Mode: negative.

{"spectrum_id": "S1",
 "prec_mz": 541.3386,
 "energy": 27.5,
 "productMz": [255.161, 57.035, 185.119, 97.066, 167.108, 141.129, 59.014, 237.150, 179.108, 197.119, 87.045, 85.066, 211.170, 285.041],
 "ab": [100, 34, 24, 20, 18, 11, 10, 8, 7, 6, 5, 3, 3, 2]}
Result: Ion formula probably C29H49O9-. Confidence 0.61.
Annotated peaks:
- 57.035: C3H5O-
- 59.014: C2H3O2-
- 87.045: C4H7O2-
- 97.066: C6H9O-
- 141.129: C9H17O-
- 167.108: C10H15O2-
- 179.108: C11H15O2-
- 185.119: C10H17O3-
- 197.119: C11H17O3-
- 237.150: C14H21O3-
- 255.161: C14H23O4-

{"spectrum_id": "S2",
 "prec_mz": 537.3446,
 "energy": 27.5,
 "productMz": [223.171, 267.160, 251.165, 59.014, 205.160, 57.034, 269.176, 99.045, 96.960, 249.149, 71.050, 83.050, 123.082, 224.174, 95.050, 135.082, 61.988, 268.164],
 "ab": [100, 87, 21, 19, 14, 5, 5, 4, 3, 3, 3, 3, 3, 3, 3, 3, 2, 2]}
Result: Small ions: 59.014 C2H3O2-, 57.034 C3H5O-. Candidate ion formulas, none certain: C31H45N4O4-, score 0.43; C30H49O8-, score 0.24.

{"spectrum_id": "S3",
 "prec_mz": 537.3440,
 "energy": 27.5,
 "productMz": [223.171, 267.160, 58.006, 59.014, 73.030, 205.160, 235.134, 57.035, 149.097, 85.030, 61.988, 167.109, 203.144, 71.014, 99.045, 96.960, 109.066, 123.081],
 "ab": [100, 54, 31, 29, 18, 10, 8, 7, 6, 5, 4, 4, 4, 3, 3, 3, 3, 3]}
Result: Candidate ion formulas, none certain: C30H49O8-, score 0.85; C31H45N4O4-, score 0.14. Top candidate: [M-H]- of C30H50O8. Under C30H49O8-: main product ions: 267.160 C15H23O4-, 235.134 C14H19O3-, 223.171 C14H23O2-, 205.160 C14H21O-, 203.144 C14H19O-, 167.109 C10H15O2-, 149.097 C10H13O-, 85.030 C4H5O2-, 73.030 C3H5O2-, 59.014 C2H3O2-, 57.035 C3H5O-.

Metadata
Species named by the depositors: Illicium henryi
Acquired on: Q Exactive
Title: Reference metabolome of Illicium henryi, several tissues, redundant spectra removed
